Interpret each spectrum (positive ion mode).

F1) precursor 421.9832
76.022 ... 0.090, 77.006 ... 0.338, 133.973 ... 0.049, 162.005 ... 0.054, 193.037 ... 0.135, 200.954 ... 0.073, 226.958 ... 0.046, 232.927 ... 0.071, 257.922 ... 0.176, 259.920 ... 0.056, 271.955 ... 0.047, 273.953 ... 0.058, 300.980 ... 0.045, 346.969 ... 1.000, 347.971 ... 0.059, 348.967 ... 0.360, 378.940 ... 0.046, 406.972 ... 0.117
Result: Likely inorganic or metal-containing ion. It comes off at 4.9 min.

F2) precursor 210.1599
67.055 ... 0.030 "C5H7+", 70.066 ... 0.050 "C4H8N+", 79.055 ... 0.100 "C6H7+", 81.070 ... 0.039 "C6H9+", 91.055 ... 0.097 "C7H7+", 94.065 ... 0.049 "C6H8N+", 105.070 ... 0.078 "C8H9+", 107.086 ... 0.133 "C8H11+", 110.071 ... 0.036 "C5H8N3+", 150.128 ... 0.170 "C10H16N+ (loss of CH4N2O)", 152.143 ... 0.198 "C10H18N+ (loss of CH2N2O)", 168.138 ... 0.544 "C10H18NO+ (loss of CH2N2)", 169.142 ... 0.058, 170.154 ... 0.341 "C10H20NO+ (loss of CN2)", 210.160 ... 1.000 "C11H20N3O+ precursor"
Result: Ion C11H20N3O+, likely [M+H]+ of C11H19N3O; structure open. It comes off at 5.2 min.

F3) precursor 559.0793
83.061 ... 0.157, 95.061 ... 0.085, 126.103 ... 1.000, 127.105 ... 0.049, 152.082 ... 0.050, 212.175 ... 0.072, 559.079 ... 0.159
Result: Fragments with one fitting formula: 95.061 C5H7N2+, 83.061 C4H7N2+. It comes off at 5.8 min.

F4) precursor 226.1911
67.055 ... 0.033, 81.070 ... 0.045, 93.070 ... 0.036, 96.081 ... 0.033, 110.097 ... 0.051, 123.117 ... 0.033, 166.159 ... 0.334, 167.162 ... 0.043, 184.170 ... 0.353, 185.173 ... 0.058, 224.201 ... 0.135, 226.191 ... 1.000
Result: Fragments with one fitting formula: 166.159 C11H20N+, 123.117 C9H15+, 110.097 C7H12N+, 96.081 C6H10N+, 93.070 C7H9+, 81.070 C6H9+, 67.055 C5H7+. It comes off at 6.4 min.

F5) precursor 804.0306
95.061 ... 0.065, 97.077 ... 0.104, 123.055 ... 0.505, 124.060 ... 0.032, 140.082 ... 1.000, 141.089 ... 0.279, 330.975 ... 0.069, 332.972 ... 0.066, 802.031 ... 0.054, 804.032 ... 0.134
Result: Fragments with one fitting formula: 97.077 C5H9N2+, 95.061 C5H7N2+. It comes off at 6.7 min.

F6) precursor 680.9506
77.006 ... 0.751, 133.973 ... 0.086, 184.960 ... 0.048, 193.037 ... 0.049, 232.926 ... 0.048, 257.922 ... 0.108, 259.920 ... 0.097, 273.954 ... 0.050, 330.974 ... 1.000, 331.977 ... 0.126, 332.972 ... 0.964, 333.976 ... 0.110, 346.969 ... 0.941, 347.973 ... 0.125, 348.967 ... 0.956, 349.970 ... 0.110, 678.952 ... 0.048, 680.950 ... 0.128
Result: Likely inorganic or metal-containing ion. It comes off at 7.5 min.

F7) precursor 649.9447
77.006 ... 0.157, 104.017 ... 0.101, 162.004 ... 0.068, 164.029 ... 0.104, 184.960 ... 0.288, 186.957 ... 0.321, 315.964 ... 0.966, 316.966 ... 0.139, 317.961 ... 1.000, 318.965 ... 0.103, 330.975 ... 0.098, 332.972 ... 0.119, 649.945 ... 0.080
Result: Likely inorganic or metal-containing ion. It comes off at 8.0 min.

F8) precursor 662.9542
77.006 ... 0.290 "C2H5OS+", 104.017 ... 0.061 "C3H6NOS+", 119.085 ... 0.056 "C9H11+", 184.960 ... 0.065, 186.957 ... 0.052, 330.975 ... 1.000, 331.977 ... 0.121, 332.973 ... 0.729, 333.975 ... 0.085, 662.953 ... 0.068 "C22H25Br2N4O6S2+ precursor"
Result: Tentatively O=C(NCCSSCCNC(=O)C(Cc1ccc(O)c(Br)c1)=NO)C(Cc1ccc(O)c(Br)c1)=NO (C22H24Br2N4O6S2, [M+H]+). It comes off at 8.5 min.
Possible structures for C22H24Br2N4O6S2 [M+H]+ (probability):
- O=C(NCCSSCCNC(=O)C(Cc1ccc(O)c(Br)c1)=NO)C(Cc1ccc(O)c(Br)c1)=NO 63%
- none of these 37%

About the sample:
Sample origin: Aplysinella (sponge)
Setting: Guam
Extract: dichloromethane-methanol (1:1)
Method: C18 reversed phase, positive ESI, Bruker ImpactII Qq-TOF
Material: frozen sponge tissue
Title: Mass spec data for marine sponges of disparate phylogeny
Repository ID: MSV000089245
